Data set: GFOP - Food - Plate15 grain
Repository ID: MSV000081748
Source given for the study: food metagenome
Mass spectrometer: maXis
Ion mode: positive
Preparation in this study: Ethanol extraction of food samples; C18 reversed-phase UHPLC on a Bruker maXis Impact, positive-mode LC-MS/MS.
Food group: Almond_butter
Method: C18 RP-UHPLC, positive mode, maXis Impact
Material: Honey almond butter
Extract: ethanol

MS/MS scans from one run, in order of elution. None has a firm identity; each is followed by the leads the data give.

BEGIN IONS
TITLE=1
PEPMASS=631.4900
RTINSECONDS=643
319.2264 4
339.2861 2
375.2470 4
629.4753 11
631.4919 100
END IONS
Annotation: Best ion formula, uncertain: C37H68NaO6+.

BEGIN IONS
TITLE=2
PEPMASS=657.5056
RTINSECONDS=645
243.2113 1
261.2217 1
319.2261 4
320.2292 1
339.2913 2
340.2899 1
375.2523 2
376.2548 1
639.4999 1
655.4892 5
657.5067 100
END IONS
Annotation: Composition C39H70NaO6+; not identified further.

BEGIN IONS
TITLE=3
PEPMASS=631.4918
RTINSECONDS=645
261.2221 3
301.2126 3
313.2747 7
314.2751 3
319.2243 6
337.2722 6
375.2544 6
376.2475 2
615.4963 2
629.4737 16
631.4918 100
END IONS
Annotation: Composition C37H68NaO6+; not identified further.

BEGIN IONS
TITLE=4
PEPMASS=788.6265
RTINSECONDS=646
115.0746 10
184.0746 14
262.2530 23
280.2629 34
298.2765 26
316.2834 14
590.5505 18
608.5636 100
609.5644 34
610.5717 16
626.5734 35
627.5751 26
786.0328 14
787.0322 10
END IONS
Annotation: Tentatively the lipid HexCer 38:1;O4 (C44H85NO10, [M+H]+).
Fragment ions: 115.0746 C6H11O2+; 184.0746 C12H10NO+; 262.2530 C18H32N+; 280.2629 C18H34NO+; 316.2834 C18H38NO3+; 590.5505 C38H72NO3+; 608.5636 C38H74NO4+; 610.5717 C38H76NO4+; 626.5734 C38H76NO5+

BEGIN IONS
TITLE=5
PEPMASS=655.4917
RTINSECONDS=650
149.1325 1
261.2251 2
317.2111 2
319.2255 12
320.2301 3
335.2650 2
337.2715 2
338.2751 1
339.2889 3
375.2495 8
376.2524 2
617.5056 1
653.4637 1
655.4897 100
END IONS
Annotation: C39H68NaO6+; most likely C39H68O6 as [M+Na]+. No structure assigned.
Fragment ions: 149.1325 C11H17+; 317.2111 C20H29O3+; 339.2889 C21H39O3+; 655.4897 C39H68NaO6+ (precursor)

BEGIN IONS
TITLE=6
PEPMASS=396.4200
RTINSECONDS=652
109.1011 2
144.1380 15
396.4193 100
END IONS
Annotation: Best ion formula, uncertain: C26H54NO+.
Fragment ions: 109.1011 C8H13+; 144.1380 C8H18NO+; 396.4193 C26H54NO+ (precursor)

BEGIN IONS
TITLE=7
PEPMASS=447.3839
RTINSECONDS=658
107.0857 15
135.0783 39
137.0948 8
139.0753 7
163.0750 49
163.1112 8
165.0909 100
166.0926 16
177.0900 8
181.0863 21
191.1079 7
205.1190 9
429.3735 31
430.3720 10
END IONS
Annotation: C29H51O3+; most likely C29H50O3 as [M+H]+. No structure assigned.
Fragment ions: 107.0857 C8H11+; 137.0948 C9H13O+; 139.0753 C8H11O2+; 163.0750 C10H11O2+; 163.1112 C11H15O+; 165.0909 C10H13O2+; 177.0900 C11H13O2+; 181.0863 C10H13O3+; 429.3735 C29H49O2+ (loss of H2O)
Structure candidates for C29H50O3 [M+H]+, most likely first: 50% Tocopherylquinone, CC1=C(C)C(=O)C(CCC(C)(O)CCCC(C)CCCC(C)CCCC(C)C)=C(C)C1=O; 6% CC1=C(C)C(=O)C2(CCC(C)CCCC(C)CCCC(C)CCCC(C)C)OC2(C)C1=O; 6% CC1=C(C)C2=C(CCC(C)(CCCC(C)CCCC(C)CCCC(C)C)O2)C(C)(O)C1=O; 5% Cc1c(O)c(C)c2c(c1CO)OC(C)(CCCC(C)CCCC(C)CCCC(C)C)CC2; 4% CC1=C(C)C(C)(O)C(=O)C2=C1OC(C)(CCCC(C)CCCC(C)CCCC(C)C)CC2; 29% other

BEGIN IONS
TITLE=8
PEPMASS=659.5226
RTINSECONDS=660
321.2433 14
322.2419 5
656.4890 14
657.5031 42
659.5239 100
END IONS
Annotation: Composition C39H72NaO6+; not identified further. A better scan would help confirm this.

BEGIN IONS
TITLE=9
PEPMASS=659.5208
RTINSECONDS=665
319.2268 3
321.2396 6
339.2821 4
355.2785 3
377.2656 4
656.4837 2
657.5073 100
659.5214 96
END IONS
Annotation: Composition C39H72NaO6+; not identified further.

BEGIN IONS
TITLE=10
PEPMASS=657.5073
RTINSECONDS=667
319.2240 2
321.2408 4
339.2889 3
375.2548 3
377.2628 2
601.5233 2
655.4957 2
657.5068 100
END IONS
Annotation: C39H70NaO6+; most likely C39H70O6 as [M+Na]+. No structure assigned.
Fragment ions: 339.2889 C21H39O3+; 375.2548 C23H35O4+; 377.2628 C21H38NaO4+; 657.5068 C39H70NaO6+ (precursor)

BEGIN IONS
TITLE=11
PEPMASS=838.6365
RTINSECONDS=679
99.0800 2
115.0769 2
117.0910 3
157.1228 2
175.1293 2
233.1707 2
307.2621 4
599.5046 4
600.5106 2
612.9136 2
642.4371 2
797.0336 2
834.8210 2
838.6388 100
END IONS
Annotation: Tentatively the lipid HexCer 40:1;O4 (C46H89NO10, [M+Na]+). This ion alone may not settle the call.
Fragment ions: 99.0800 C6H11O+; 117.0910 C6H13O2+; 157.1228 C9H17O2+; 838.6388 C46H89NNaO10+ (precursor)

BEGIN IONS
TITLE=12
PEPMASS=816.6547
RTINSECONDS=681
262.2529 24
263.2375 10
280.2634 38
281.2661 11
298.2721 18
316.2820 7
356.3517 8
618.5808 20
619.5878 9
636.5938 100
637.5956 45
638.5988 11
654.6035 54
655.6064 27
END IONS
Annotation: Tentatively the lipid HexCer 40:1;O4 (C46H89NO10, [M+H]+).
Fragment ions: 262.2529 C18H32N+; 263.2375 C18H31O+; 280.2634 C18H34NO+; 298.2721 C18H36NO2+; 316.2820 C18H38NO3+; 356.3517 C22H46NO2+; 618.5808 C40H76NO3+; 636.5938 C40H78NO4+; 654.6035 C40H80NO5+

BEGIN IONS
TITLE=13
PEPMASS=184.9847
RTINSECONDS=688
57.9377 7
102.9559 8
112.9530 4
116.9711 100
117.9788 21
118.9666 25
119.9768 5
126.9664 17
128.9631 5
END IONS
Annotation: Likely inorganic or metal-containing ion.

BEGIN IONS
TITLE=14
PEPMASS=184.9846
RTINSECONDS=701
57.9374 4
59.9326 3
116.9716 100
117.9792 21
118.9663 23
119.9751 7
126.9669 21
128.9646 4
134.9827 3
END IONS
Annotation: Likely inorganic or metal-containing ion.

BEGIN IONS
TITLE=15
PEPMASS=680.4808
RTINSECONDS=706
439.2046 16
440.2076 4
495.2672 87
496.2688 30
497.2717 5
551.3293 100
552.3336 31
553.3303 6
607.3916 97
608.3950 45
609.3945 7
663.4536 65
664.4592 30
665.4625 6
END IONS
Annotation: [M+NH4]+ of C42H63O4P, probably Tris(2,4-di-tert-butylphenyl)phosphate, CC(C)(C)c1ccc(OP(=O)(Oc2ccc(C(C)(C)C)cc2C(C)(C)C)Oc2ccc(C(C)(C)C)cc2C(C)(C)C)c(C(C)(C)C)c1. Class: Organic phosphoric acids and derivatives.
Fragment ions: 439.2046 C26H32O4P+; 495.2672 C30H40O4P+; 551.3293 C34H48O4P+; 607.3916 C38H56O4P+ (loss of C4H11N); 663.4536 C42H64O4P+ (loss of NH3)
Structure candidates for C42H63O4P [M+NH4]+, most likely first: 80% Tris(2,4-di-tert-butylphenyl)phosphate, CC(C)(C)c1ccc(OP(=O)(Oc2ccc(C(C)(C)C)cc2C(C)(C)C)Oc2ccc(C(C)(C)C)cc2C(C)(C)C)c(C(C)(C)C)c1; 20% other

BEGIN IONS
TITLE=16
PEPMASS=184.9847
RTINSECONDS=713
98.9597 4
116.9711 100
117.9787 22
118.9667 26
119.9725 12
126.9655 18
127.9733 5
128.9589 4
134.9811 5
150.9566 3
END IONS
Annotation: Likely inorganic or metal-containing ion.

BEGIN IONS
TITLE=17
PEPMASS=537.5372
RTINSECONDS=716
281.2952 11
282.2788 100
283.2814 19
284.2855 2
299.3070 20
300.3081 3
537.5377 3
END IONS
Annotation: Tentatively N-[2-(hexadecanoylamino)ethyl]hexadecanamide, CCCCCCCCCCCCCCCC(=O)NCCNC(=O)CCCCCCCCCCCCCCC or a related isomer (C34H68N2O2, [M+H]+). Class: Fatty Acyls.
Fragment ions: 281.2952 C18H37N2+; 282.2788 C18H36NO+; 299.3070 C18H39N2O+; 537.5377 C34H69N2O2+ (precursor)
Structure candidates for C34H68N2O2 [M+H]+, most likely first: 38% N-[2-(hexadecanoylamino)ethyl]hexadecanamide, CCCCCCCCCCCCCCCC(=O)NCCNC(=O)CCCCCCCCCCCCCCC; 62% other

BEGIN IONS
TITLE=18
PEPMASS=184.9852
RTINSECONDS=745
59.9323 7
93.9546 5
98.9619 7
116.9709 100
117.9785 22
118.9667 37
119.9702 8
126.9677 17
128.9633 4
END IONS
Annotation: Likely inorganic or metal-containing ion.

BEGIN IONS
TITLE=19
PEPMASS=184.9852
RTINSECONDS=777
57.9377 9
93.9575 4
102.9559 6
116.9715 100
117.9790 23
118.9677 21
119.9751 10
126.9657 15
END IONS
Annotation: Likely inorganic or metal-containing ion.

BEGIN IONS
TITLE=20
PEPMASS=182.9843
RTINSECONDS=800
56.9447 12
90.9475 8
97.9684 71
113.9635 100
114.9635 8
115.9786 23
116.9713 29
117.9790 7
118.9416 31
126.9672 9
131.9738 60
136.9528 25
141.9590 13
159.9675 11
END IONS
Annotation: Likely inorganic or metal-containing ion.

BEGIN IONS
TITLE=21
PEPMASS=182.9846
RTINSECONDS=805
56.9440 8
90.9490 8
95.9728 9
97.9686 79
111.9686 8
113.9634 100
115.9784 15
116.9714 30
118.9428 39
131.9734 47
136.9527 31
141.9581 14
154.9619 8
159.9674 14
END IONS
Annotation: Likely inorganic or metal-containing ion.
